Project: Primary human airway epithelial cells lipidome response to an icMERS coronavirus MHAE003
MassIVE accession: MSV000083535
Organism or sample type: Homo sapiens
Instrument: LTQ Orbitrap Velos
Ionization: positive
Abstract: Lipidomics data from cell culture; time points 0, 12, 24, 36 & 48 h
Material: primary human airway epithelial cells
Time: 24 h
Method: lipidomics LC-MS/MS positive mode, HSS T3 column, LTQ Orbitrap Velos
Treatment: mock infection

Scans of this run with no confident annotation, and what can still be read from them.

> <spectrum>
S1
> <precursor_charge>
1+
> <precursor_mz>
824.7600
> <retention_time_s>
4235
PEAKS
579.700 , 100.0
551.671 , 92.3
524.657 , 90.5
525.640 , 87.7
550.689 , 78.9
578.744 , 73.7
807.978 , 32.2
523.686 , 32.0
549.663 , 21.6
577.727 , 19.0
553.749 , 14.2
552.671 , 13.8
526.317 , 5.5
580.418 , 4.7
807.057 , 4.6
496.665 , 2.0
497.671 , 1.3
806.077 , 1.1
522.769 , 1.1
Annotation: Tentative composition C51H100NO6+. The selected precursor is its M+2 isotope peak.

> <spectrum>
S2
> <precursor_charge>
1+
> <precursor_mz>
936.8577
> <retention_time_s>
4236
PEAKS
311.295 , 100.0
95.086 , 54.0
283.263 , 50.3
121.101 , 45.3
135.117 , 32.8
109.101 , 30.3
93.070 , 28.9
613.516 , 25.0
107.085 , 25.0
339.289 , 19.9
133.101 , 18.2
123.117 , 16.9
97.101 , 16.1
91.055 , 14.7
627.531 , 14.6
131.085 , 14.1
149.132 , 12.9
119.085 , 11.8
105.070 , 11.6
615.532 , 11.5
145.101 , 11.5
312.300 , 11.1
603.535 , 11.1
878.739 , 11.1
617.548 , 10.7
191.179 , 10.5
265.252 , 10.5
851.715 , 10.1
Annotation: Small ions: 149.132 C11H17+, 145.101 C11H13+, 135.117 C10H15+, 133.101 C10H13+, 123.117 C9H15+, 121.101 C9H13+, 119.085 C9H11+, 109.101 C8H13+, 107.085 C8H11+, 105.070 C8H9+, 97.101 C7H13+, 95.086 C7H11+, 93.070 C7H9+, 91.055 C7H7+. No formula scored well. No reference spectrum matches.

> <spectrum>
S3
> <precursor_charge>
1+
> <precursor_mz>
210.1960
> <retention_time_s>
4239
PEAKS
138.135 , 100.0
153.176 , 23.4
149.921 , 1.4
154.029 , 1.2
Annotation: Composition C12H24N3+; not identified further. A better scan would help confirm this. Much of the strong signal is not assigned to this ion.

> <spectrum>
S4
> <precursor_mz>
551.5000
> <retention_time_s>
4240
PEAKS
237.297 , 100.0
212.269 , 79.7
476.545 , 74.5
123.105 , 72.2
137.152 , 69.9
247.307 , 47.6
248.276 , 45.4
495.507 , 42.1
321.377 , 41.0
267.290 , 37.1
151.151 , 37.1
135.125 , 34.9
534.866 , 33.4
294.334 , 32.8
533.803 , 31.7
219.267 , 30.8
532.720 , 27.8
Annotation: Tentative composition C35H67O4+. A better scan would help confirm this.

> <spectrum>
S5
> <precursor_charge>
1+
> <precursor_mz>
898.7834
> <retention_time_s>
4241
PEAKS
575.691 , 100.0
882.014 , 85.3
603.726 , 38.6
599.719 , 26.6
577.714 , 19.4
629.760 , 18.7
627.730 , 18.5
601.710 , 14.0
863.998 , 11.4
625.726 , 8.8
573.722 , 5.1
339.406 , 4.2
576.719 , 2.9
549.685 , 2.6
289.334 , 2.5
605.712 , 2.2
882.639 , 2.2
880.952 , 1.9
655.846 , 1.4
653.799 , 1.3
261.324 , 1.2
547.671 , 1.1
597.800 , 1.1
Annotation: Tentative composition C57H104NO6+.

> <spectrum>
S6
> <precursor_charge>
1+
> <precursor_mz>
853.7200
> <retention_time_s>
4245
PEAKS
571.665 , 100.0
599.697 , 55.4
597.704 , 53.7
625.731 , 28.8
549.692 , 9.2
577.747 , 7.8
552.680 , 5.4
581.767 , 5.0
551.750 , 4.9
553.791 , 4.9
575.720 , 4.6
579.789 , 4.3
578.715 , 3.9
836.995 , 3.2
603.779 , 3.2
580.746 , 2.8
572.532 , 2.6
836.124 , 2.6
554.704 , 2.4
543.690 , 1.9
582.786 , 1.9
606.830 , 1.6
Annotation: Composition C53H98NaO6+; not identified further. A better scan would help confirm this.

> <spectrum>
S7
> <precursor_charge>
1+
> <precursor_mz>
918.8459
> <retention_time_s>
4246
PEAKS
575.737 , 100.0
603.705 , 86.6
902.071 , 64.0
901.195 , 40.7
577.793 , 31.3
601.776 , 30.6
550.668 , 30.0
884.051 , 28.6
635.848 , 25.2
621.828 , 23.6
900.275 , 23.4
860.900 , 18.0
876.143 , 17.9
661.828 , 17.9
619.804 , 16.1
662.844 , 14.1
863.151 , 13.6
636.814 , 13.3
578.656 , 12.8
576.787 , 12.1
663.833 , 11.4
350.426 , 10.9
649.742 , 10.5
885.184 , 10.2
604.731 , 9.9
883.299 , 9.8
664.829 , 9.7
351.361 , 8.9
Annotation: Tentative composition C58H112NO6+.

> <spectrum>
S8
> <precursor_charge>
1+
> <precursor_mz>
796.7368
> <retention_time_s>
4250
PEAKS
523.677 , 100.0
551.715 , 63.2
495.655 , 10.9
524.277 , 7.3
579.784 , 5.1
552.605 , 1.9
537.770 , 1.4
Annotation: Composition C49H98NO6+; not identified further. A better scan would help confirm this.

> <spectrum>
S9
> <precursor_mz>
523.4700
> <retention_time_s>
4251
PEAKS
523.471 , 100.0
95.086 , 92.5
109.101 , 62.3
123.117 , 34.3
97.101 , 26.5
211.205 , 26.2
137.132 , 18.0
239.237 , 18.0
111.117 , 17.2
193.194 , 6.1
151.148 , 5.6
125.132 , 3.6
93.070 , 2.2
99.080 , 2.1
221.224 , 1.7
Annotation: Tentative composition C33H63O4+.
Peak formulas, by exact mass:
95.086 C7H11+
97.101 C7H13+
109.101 C8H13+
111.117 C8H15+
123.117 C9H15+
137.132 C10H17+
151.148 C11H19+
193.194 C14H25+
211.205 C14H27O+
239.237 C16H31O+
523.471 C33H63O4+ (precursor)

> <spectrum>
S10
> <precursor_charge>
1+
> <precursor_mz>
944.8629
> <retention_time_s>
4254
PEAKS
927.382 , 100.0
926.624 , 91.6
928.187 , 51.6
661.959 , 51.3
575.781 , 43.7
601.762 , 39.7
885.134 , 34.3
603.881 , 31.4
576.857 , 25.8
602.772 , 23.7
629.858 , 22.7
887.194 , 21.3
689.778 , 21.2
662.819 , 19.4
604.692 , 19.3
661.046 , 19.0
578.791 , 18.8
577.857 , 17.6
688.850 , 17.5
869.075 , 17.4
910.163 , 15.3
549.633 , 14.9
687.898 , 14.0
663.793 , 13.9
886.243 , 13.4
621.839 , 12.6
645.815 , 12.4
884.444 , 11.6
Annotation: Tentative composition C60H114NO6+.

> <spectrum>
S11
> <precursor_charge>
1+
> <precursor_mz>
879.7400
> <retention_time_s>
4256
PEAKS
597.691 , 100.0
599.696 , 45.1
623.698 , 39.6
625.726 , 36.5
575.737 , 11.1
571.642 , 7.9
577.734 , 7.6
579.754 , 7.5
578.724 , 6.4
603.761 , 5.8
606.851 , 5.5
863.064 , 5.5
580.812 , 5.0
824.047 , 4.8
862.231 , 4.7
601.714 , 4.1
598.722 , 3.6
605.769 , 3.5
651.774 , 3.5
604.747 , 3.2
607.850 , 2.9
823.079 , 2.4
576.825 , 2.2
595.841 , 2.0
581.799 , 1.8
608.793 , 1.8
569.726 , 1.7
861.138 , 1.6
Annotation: Composition C55H100NaO6+; not identified further. A better scan would help confirm this.

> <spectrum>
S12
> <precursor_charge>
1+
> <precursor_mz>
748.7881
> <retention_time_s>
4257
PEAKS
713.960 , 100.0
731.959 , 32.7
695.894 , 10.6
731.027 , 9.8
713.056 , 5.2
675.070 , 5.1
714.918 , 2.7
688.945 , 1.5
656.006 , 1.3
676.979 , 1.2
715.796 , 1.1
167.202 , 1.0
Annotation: Tentative composition C50H102NO2+. A better scan would help confirm this. Much of the strong signal is not assigned to this ion.

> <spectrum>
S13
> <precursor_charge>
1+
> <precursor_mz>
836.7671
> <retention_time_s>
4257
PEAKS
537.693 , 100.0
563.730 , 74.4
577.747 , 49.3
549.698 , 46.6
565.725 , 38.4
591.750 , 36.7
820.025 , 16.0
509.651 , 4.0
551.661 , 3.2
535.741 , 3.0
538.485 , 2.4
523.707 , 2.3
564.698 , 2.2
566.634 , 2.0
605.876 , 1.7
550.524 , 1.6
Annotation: Composition C52H102NO6+; not identified further. A better scan would help confirm this.

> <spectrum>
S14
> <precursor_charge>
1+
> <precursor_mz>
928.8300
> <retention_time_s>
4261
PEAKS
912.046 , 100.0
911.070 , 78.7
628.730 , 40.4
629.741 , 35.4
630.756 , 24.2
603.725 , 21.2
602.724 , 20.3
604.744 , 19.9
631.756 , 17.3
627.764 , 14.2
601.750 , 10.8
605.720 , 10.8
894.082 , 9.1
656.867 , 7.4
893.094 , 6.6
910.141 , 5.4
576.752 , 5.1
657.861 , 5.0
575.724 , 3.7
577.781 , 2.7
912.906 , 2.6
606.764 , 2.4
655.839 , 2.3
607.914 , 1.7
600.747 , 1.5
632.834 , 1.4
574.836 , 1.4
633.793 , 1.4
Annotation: Tentative composition C59H110NO6+.

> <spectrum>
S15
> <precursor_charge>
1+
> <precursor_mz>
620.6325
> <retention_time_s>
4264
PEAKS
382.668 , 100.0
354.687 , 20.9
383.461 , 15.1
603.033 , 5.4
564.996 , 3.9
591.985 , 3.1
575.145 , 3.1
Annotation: Tentative composition C41H82NO2+. A better scan would help confirm this.
